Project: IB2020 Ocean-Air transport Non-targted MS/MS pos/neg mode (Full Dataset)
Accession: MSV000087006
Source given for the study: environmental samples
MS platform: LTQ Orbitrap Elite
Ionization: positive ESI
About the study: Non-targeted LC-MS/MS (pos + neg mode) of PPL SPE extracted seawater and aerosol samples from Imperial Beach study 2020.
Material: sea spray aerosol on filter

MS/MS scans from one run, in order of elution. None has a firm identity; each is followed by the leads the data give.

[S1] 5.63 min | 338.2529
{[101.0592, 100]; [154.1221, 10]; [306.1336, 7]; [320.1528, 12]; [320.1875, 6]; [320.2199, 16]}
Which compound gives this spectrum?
Ion formula probably C16H36NO6+. Confidence 0.57.
Peak formulas, by exact mass: 154.1221 C9H16NO+ | 101.0592 C5H9O2+

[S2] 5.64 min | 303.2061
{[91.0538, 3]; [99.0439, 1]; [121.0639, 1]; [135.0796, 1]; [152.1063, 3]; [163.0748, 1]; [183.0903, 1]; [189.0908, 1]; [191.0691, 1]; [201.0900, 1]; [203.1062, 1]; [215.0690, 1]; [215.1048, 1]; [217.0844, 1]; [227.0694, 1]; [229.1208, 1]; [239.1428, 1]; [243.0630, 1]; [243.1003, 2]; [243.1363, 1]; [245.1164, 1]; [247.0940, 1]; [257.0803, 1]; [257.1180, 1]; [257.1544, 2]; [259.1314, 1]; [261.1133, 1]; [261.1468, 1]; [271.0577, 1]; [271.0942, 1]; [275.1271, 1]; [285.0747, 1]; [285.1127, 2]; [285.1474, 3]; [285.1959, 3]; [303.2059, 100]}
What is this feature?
Ion formula probably C18H27N2O2+.

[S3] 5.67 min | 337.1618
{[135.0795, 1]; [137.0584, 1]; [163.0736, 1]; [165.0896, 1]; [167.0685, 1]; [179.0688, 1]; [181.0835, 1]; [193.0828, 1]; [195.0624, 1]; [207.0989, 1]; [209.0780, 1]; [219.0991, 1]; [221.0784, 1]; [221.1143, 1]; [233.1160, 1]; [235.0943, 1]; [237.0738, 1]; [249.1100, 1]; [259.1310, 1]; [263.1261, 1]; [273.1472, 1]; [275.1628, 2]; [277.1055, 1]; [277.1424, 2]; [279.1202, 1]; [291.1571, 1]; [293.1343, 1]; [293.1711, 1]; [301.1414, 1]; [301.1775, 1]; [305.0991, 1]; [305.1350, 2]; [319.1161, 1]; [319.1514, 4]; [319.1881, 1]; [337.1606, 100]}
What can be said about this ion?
Ion formula probably C16H26NaO6+. A better scan would help confirm this. Confidence 0.84.
Peak formulas, by exact mass: 337.1606 precursor | 319.1514 C16H24NaO5+ (H2O lost) | 305.1350 C15H22NaO5+ (CH4O lost) | 293.1711 C15H26NaO4+ (CO2 lost) | 293.1343 C14H22NaO5+ (C2H4O lost) | 279.1202 C13H20NaO5+ (C3H6O lost) | 277.1424 C16H21O4+ (H5NaO2 lost) | 249.1100 C12H18NaO4+ (C4H8O2 lost) | 235.0943 C11H16NaO4+ | 233.1160 C14H17O3+ | 221.1143 C11H18NaO3+ | 221.0784 C10H14NaO4+ | 219.0991 C11H16NaO3+ | 209.0780 C9H14NaO4+ | 207.0989 C10H16NaO3+ | 195.0624 C8H12NaO4+ | 193.0828 C9H14NaO3+ | 181.0835 C8H14NaO3+ | 137.0584 C8H9O2+ | 135.0795 C9H11O+

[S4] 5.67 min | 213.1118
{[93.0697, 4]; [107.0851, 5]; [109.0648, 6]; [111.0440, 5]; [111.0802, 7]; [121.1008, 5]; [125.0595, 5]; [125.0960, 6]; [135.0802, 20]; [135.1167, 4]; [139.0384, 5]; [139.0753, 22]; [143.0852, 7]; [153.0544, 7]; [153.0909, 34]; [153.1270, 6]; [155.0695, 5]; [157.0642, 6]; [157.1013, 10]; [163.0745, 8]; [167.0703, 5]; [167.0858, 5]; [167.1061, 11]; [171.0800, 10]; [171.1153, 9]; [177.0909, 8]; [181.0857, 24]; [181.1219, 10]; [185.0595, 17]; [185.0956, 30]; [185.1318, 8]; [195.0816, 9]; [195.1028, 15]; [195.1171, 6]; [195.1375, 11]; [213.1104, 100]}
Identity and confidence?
Ion C11H17O4+, likely [M+H]+ of C11H16O4; structure open. Confidence 0.75.
Peak formulas, by exact mass: 213.1104 precursor | 181.0857 C10H13O3+ (CH4O lost) | 177.0909 C11H13O2+ (2 H2O lost) | 167.1061 C10H15O2+ (CH2O2 lost) | 167.0703 C9H11O3+ (C2H6O lost) | 163.0745 C10H11O2+ (CH6O2 lost) | 155.0695 C8H11O3+ (C3H6O lost) | 153.0909 C9H13O2+ (C2H4O2 lost) | 153.0544 C8H9O3+ (C3H8O lost) | 139.0753 C8H11O2+ (C3H6O2 lost) | 139.0384 C7H7O3+ (C4H10O lost) | 135.1167 C10H15+ (CH2O4 lost) | 135.0802 C9H11O+ (C2H6O3 lost) | 125.0960 C8H13O+ (C3H4O3 lost) | 125.0595 C7H9O2+ (C4H8O2 lost) | 121.1008 C9H13+ (C2H4O4 lost) | 111.0802 C7H11O+ | 111.0440 C6H7O2+ | 109.0648 C7H9O+ | 107.0851 C8H11+ | 93.0697 C7H9+

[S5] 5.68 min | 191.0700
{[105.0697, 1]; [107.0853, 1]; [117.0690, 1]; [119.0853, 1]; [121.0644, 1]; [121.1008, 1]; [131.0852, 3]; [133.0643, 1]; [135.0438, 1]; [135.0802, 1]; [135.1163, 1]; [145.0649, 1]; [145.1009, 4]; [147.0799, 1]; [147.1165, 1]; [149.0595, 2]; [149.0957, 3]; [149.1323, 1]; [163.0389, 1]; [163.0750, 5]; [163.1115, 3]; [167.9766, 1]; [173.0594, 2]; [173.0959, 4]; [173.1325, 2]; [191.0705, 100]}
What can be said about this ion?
Ion formula probably C11H11O3+. Confidence 0.82.
Peak formulas, by exact mass: 191.0705 precursor | 173.0594 C11H9O2+ (H2O lost) | 163.0750 C10H11O2+ (CO lost) | 163.0389 C9H7O3+ (C2H4 lost) | 149.0595 C9H9O2+ (C2H2O lost) | 147.0799 C10H11O+ (CO2 lost) | 145.0649 C10H9O+ (CH2O2 lost) | 135.0802 C9H11O+ (C2O2 lost) | 135.0438 C8H7O2+ (C3H4O lost) | 133.0643 C9H9O+ (C2H2O2 lost) | 121.0644 C8H9O+ (C3H2O2 lost) | 119.0853 C9H11+ (C2O3 lost) | 117.0690 C9H9+ (C2H2O3 lost) | 107.0853 C8H11+ (C3O3 lost) | 105.0697 C8H9+ (C3H2O3 lost)

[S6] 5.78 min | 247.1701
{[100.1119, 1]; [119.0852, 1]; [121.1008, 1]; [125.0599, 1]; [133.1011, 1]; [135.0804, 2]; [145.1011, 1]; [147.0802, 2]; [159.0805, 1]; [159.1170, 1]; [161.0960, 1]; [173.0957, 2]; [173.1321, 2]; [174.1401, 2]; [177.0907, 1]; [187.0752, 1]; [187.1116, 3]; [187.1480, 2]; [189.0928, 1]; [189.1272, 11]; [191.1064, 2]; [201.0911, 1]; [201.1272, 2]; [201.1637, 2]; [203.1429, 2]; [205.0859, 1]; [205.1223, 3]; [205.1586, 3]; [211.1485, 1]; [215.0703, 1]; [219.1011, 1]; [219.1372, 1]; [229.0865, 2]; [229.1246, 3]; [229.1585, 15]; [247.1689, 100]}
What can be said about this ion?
Ion C16H23O2+, likely [M+H]+ of C16H22O2; structure open. Confidence 0.71.
Peak formulas, by exact mass: 247.1689 precursor | 229.1585 C16H21O+ (H2O lost) | 219.1372 C14H19O2+ (C2H4 lost) | 211.1485 C16H19+ (2 H2O lost) | 205.1586 C14H21O+ (C2H2O lost) | 205.1223 C13H17O2+ (C3H6 lost) | 203.1429 C14H19O+ (C2H4O lost) | 201.1637 C15H21+ (CH2O2 lost) | 201.1272 C14H17O+ (C2H6O lost) | 191.1064 C12H15O2+ (C4H8 lost) | 189.1272 C13H17O+ (C3H6O lost) | 187.1480 C14H19+ (C2H4O2 lost) | 187.1116 C13H15O+ (C3H8O lost) | 177.0907 C11H13O2+ (C5H10 lost) | 174.1401 C13H18+• | 173.1321 C13H17+ (C3H6O2 lost) | 173.0957 C12H13O+ (C4H10O lost) | 161.0960 C11H13O+ (C5H10O lost) | 159.1170 C12H15+ (C4H8O2 lost) | 159.0805 C11H11O+ (C5H12O lost) | 147.0802 C10H11O+ | 145.1011 C11H13+ | 135.0804 C9H11O+ | 133.1011 C10H13+ | 121.1008 C9H13+
Candidates for C16H22O2 [M+H]+, with the chance of each: 0.06 CC(=O)C=C(C)C=CC1C(C)=CC(=O)CC1(C)C | 0.05 10-butyl-2-methyltricyclo[6.3.0.01,5]undec-10-ene-3,7-dione, CCCCC1=CC23C(CC(=O)C2C)CC(=O)C3C1 | 0.89 other

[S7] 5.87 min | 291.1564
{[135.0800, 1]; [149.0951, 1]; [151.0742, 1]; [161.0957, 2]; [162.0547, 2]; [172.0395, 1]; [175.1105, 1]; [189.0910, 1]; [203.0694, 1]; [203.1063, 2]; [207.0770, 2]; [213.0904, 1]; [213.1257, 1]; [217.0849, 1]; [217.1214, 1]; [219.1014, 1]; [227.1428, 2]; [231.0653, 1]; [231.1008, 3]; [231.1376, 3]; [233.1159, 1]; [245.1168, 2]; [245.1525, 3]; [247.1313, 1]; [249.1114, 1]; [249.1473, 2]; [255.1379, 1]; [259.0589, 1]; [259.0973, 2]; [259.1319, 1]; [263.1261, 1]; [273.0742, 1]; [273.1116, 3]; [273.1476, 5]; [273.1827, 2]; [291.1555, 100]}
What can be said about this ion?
Ion formula probably C15H24NaO4+.

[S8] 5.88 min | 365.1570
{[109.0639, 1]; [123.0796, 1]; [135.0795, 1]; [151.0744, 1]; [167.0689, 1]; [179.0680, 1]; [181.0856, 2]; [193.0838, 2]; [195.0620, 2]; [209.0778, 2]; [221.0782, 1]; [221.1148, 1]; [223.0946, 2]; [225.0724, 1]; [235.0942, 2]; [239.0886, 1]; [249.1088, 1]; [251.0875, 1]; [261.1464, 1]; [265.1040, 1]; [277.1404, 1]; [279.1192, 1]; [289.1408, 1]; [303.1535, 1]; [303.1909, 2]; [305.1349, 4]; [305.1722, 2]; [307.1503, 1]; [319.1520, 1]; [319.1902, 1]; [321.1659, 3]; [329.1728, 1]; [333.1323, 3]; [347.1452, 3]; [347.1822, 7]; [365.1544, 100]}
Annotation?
Ion C17H26NaO7+, likely [M+Na]+ of C17H26O7; structure open. Confidence 0.76.
Peak formulas, by exact mass: 365.1544 precursor | 347.1452 C17H24NaO6+ (H2O lost) | 321.1659 C16H26NaO5+ (CO2 lost) | 307.1503 C15H24NaO5+ (C2H2O2 lost) | 305.1349 C15H22NaO5+ (C2H4O2 lost) | 289.1408 C15H22NaO4+ (C2H4O3 lost) | 279.1192 C13H20NaO5+ (C4H6O2 lost) | 277.1404 C14H22NaO4+ (C3H4O3 lost) | 265.1040 C12H18NaO5+ | 261.1464 C14H22NaO3+ | 251.0875 C11H16NaO5+ | 249.1088 C12H18NaO4+ | 239.0886 C10H16NaO5+ | 235.0942 C11H16NaO4+ | 225.0724 C9H14NaO5+ | 221.1148 C11H18NaO3+ | 221.0782 C10H14NaO4+ | 209.0778 C9H14NaO4+ | 195.0620 C8H12NaO4+ | 193.0838 C9H14NaO3+ | 181.0856 C10H13O3+ | 179.0680 C8H12NaO3+ | 167.0689 C9H11O3+ | 151.0744 C9H11O2+ | 135.0795 C9H11O+ | 123.0796 C8H11O+ | 109.0639 C7H9O+

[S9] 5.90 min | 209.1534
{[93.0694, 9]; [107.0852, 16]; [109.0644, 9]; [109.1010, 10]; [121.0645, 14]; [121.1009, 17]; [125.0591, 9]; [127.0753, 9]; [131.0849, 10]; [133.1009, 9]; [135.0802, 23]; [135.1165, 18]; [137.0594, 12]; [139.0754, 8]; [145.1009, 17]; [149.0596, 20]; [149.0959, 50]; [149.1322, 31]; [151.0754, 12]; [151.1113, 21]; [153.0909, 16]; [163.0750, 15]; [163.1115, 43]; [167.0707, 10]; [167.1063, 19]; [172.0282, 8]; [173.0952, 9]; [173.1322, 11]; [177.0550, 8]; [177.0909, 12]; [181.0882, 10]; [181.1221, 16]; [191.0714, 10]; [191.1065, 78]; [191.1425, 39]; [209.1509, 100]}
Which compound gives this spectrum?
Ion C13H21O2+, likely [M+H]+ of C13H20O2; structure open. Confidence 0.73.
Peak formulas, by exact mass: 209.1509 precursor | 191.1425 C13H19O+ (H2O lost) | 181.1221 C11H17O2+ (C2H4 lost) | 173.1322 C13H17+ (2 H2O lost) | 167.1063 C10H15O2+ (C3H6 lost) | 163.1115 C11H15O+ (C2H6O lost) | 153.0909 C9H13O2+ (C4H8 lost) | 151.1113 C10H15O+ (C3H6O lost) | 151.0754 C9H11O2+ (C4H10 lost) | 149.1322 C11H17+ (C2H4O2 lost) | 149.0959 C10H13O+ (C3H8O lost) | 145.1009 C11H13+ (C2H8O2 lost) | 139.0754 C8H11O2+ (C5H10 lost) | 137.0594 C8H9O2+ (C5H12 lost) | 135.1165 C10H15+ (C3H6O2 lost) | 135.0802 C9H11O+ (C4H10O lost) | 133.1009 C10H13+ (C3H8O2 lost) | 131.0849 C10H11+ (C3H10O2 lost) | 127.0753 C7H11O2+ (C6H10 lost) | 125.0591 C7H9O2+ (C6H12 lost) | 121.1009 C9H13+ (C4H8O2 lost) | 121.0645 C8H9O+ (C5H12O lost) | 109.1010 C8H13+ | 109.0644 C7H9O+ | 107.0852 C8H11+ | 93.0694 C7H9+
Candidates for C13H20O2 [M+H]+, with the chance of each: 0.07 CC(=O)C=CC12OC1(C)CCCC2(C)C | 0.04 CC1=CC(=O)CC(C)(C)C1=CCC(C)O | 0.89 other

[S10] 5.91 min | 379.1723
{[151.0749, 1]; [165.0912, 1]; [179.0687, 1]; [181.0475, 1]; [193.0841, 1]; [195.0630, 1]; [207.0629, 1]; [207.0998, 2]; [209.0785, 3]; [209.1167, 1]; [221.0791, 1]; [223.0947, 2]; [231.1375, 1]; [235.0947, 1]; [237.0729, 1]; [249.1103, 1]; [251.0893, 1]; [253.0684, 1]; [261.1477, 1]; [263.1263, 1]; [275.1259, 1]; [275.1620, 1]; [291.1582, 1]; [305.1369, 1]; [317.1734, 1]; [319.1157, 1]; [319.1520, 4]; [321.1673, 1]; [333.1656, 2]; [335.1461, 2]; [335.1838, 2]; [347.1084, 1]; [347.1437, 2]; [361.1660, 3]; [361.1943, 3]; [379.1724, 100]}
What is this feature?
Ion formula probably C18H28NaO7+.

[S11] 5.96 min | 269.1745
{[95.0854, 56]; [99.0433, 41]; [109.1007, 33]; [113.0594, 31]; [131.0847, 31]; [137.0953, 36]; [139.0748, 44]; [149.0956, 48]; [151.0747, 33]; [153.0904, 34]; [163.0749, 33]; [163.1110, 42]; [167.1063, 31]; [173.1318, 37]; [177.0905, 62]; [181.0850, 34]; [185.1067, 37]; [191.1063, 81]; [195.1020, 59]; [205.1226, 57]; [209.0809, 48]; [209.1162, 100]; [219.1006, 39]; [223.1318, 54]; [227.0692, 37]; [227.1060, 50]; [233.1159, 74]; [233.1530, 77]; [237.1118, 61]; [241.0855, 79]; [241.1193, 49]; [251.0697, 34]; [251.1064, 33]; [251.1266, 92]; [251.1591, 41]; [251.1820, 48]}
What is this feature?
Ion C15H25O4+, likely [M+H]+ of C15H24O4; structure open. Confidence 0.83.
Peak formulas, by exact mass: 233.1530 C15H21O2+ (2 H2O lost) | 223.1318 C13H19O3+ (C2H6O lost) | 209.1162 C12H17O3+ (C3H8O lost) | 205.1226 C13H17O2+ (C2H8O2 lost) | 195.1020 C11H15O3+ (C4H10O lost) | 191.1063 C12H15O2+ (C3H10O2 lost) | 181.0850 C10H13O3+ (C5H12O lost) | 173.1318 C13H17+ (C2H8O4 lost) | 167.1063 C10H15O2+ | 163.1110 C11H15O+ | 153.0904 C9H13O2+ | 151.0747 C9H11O2+ | 149.0956 C10H13O+ | 139.0748 C8H11O2+ | 137.0953 C9H13O+ | 131.0847 C10H11+ | 113.0594 C6H9O2+ | 109.1007 C8H13+ | 99.0433 C5H7O2+ | 95.0854 C7H11+

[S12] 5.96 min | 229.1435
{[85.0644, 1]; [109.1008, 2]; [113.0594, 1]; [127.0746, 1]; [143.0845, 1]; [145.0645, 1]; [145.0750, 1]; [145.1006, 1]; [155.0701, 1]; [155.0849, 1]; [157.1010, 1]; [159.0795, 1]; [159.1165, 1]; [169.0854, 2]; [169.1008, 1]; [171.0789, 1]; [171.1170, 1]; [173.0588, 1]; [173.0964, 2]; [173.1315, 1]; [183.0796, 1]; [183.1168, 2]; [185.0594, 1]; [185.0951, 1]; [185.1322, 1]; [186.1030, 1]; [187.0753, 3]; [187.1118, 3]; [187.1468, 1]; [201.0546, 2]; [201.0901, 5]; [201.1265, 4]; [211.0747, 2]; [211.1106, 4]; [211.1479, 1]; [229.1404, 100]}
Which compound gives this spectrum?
Low-mass fragments fit 173.1315 C13H17+, 155.0849 C12H11+, 155.0701 C8H11O3+, 127.0746 C7H11O2+, 113.0594 C6H9O2+, 109.1008 C8H13+, 85.0644 C5H9O+. Formula: undetermined. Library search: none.

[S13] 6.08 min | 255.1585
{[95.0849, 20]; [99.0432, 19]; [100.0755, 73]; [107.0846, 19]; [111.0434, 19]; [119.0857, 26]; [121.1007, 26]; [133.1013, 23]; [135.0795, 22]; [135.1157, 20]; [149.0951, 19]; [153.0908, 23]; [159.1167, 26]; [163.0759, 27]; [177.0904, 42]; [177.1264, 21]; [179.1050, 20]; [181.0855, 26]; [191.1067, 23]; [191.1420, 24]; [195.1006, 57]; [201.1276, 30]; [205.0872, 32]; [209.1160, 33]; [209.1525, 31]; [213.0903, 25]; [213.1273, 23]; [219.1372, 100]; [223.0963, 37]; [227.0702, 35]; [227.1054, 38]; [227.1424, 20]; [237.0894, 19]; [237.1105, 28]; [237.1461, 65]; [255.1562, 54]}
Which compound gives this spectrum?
Ion C14H23O4+, likely [M+H]+ of C14H22O4; structure open. Confidence 0.79.
Peak formulas, by exact mass: 255.1562 precursor | 219.1372 C14H19O2+ (2 H2O lost) | 209.1525 C13H21O2+ (CH2O2 lost) | 209.1160 C12H17O3+ (C2H6O lost) | 201.1276 C14H17O+ (3 H2O lost) | 195.1006 C11H15O3+ (C3H8O lost) | 191.1420 C13H19O+ (CH2O2 + H2O lost) | 191.1067 C12H15O2+ (C2H8O2 lost) | 181.0855 C10H13O3+ (C4H10O lost) | 177.1264 C12H17O+ (C2H6O3 lost) | 177.0904 C11H13O2+ (C3H10O2 lost) | 159.1167 C12H15+ (C2H8O4 lost) | 153.0908 C9H13O2+ | 149.0951 C10H13O+ | 135.1157 C10H15+ | 135.0795 C9H11O+ | 133.1013 C10H13+ | 121.1007 C9H13+ | 119.0857 C9H11+ | 111.0434 C6H7O2+ | 107.0846 C8H11+ | 99.0432 C5H7O2+ | 95.0849 C7H11+

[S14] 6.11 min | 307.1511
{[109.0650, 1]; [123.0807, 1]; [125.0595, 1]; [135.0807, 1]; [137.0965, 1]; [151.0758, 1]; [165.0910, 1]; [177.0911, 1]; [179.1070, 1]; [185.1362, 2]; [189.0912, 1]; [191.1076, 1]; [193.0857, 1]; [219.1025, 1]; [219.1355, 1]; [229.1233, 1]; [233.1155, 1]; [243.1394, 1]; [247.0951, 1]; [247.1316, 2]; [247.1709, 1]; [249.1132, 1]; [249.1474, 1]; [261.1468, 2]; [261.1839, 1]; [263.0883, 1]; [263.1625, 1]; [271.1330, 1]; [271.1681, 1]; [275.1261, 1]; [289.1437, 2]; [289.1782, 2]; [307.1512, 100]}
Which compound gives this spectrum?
Ion formula probably C15H24NaO5+. A better scan would help confirm this.

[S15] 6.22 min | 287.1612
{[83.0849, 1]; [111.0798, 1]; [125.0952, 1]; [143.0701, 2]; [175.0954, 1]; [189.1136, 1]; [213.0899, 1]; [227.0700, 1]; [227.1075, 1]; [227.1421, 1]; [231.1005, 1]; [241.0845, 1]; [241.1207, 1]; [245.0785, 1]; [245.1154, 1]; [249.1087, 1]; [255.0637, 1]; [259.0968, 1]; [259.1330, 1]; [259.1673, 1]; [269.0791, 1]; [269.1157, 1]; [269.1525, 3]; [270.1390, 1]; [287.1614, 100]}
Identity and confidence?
Low-mass fragments fit 143.0701 C7H11O3+, 111.0798 C7H11O+, 83.0849 C6H11+. Formula: undetermined. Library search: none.

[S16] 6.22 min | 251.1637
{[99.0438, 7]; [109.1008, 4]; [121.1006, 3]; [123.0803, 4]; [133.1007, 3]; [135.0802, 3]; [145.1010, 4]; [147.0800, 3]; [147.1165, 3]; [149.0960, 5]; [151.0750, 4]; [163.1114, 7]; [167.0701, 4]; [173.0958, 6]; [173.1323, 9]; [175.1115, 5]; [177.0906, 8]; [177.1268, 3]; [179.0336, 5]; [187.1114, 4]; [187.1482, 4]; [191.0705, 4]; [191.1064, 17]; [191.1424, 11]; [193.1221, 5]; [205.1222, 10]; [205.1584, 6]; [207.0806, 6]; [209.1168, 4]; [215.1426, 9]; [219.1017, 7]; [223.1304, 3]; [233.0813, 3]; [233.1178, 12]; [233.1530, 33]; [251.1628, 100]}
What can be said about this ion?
Ion C15H23O3+, likely [M+H]+ of C15H22O3; structure open. Confidence 0.90.
Peak formulas, by exact mass: 251.1628 precursor | 233.1530 C15H21O2+ (H2O lost) | 215.1426 C15H19O+ (2 H2O lost) | 209.1168 C12H17O3+ (C3H6 lost) | 205.1584 C14H21O+ (CH2O2 lost) | 205.1222 C13H17O2+ (C2H6O lost) | 193.1221 C12H17O2+ (C3H6O lost) | 191.1424 C13H19O+ (C2H4O2 lost) | 191.1064 C12H15O2+ (C3H8O lost) | 187.1482 C14H19+ (CH2O2 + H2O lost) | 187.1114 C13H15O+ (C2H8O2 lost) | 177.1268 C12H17O+ (C3H6O2 lost) | 177.0906 C11H13O2+ (C4H10O lost) | 175.1115 C12H15O+ (C3H8O2 lost) | 173.1323 C13H17+ (C2H6O3 lost) | 173.0958 C12H13O+ (C3H10O2 lost) | 167.0701 C9H11O3+ (C6H12 lost) | 163.1114 C11H15O+ (C4H8O2 lost) | 151.0750 C9H11O2+ | 149.0960 C10H13O+ | 147.1165 C11H15+ | 147.0800 C10H11O+ | 145.1010 C11H13+ | 135.0802 C9H11O+ | 133.1007 C10H13+ | 123.0803 C8H11O+ | 121.1006 C9H13+ | 109.1008 C8H13+ | 99.0438 C5H7O2+
